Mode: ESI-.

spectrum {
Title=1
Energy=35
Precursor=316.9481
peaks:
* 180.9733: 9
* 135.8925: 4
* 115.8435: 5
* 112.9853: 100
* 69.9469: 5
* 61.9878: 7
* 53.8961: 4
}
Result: Likely inorganic or metal-containing ion. RT 12.7 min.

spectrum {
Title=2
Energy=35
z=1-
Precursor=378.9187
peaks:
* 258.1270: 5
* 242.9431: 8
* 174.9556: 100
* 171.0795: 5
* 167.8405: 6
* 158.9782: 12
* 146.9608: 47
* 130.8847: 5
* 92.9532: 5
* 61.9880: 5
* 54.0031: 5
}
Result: Likely inorganic or metal-containing ion. This scan alone may not settle the call. RT 12.7 min.

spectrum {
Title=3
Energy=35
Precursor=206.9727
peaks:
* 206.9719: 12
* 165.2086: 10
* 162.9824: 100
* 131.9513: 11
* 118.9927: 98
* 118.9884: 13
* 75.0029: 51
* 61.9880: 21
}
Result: Likely inorganic or metal-containing ion. This scan alone may not settle the call. RT 12.7 min.

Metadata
Species: Vibrio cholerae
Mass spectrometer: Thermo Fusion Orbitrap
Method: rp neg
Strain: N16961 background
Material: bacterial cells
This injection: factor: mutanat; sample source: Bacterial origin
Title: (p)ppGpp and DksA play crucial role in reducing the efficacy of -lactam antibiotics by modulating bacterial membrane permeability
